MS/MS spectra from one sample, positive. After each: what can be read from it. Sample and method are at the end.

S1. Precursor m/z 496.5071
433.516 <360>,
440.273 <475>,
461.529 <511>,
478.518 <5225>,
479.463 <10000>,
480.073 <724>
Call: Best ion formula, uncertain: C32H66NO2+. This ion alone may not settle the call. Much of the strong signal is not assigned to this ion. Eluted at 49.3 min.

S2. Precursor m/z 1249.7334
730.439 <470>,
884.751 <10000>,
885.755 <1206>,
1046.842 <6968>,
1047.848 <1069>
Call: [M+Na]+ of C60H110N2O23; a weak lead is CCCCCCCCCCCCCC=CC(O)C(COC1OC(CO)C(OC2OC(CO)C(OC3OC(CO)C(O)C(O)C3NC(C)=O)C(OC3OC(CO)C(O)C(O)C3O)C2O)C(O)C1O)NC(=O)CCCCCCCCCCCCCCC or something close to it. Likely class: Sphingolipids. A better scan would help confirm this. Estimated probability 0.52. Eluted at 49.3 min.

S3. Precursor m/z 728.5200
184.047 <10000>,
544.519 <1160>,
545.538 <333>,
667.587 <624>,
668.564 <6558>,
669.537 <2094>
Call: Best ion formula, uncertain: C40H75NO8P+. A better scan would help confirm this. Much of the strong signal is not assigned to this ion. Eluted at 49.3 min.

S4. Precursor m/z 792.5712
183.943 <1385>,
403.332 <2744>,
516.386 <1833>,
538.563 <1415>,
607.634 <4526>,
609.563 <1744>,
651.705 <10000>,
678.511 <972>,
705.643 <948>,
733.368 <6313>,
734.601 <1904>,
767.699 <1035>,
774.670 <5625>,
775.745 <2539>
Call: Best ion formula, uncertain: C42H83NO10P+. Much of the strong signal is not assigned to this ion. Eluted at 49.4 min.

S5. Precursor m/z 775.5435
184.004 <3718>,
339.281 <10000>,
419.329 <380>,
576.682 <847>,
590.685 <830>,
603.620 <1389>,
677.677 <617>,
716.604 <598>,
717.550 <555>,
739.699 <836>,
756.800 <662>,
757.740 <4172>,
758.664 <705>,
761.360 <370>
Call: C42H80O10P+; most likely C42H79O10P as [M+H]+. No structure assigned. Likely class: Glycerophospholipids. Estimated probability 0.75. Eluted at 49.5 min.

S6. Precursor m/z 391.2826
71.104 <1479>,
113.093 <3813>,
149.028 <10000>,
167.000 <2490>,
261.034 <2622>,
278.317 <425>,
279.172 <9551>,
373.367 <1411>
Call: Best ion formula, uncertain: C24H39O4+. A better scan would help confirm this. Much of the strong signal is not assigned to this ion. Eluted at 49.6 min.

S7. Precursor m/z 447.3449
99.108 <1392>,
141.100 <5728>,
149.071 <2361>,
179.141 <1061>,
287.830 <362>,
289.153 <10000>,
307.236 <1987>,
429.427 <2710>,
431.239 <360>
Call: Best ion formula, uncertain: C28H47O4+. A better scan would help confirm this. Much of the strong signal is not assigned to this ion. Eluted at 49.8 min.

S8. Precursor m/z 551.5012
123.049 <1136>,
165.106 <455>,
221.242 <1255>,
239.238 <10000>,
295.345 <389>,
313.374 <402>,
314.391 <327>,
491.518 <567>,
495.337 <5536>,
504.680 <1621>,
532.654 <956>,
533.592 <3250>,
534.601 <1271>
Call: Best ion formula, uncertain: C35H67O4+. Eluted at 49.8 min.

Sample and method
Organism or sample type: Homo sapiens
Acquired on: LTQ Orbitrap Velos
Preparation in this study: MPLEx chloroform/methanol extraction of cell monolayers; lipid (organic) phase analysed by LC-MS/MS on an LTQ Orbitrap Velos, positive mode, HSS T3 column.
Sample: treatment: icMERS-CoV infection; time: 24 h; method: lipidomics LC-MS/MS positive mode, HSS T3 column, LTQ Orbitrap Velos; material: primary human airway epithelial cells
Data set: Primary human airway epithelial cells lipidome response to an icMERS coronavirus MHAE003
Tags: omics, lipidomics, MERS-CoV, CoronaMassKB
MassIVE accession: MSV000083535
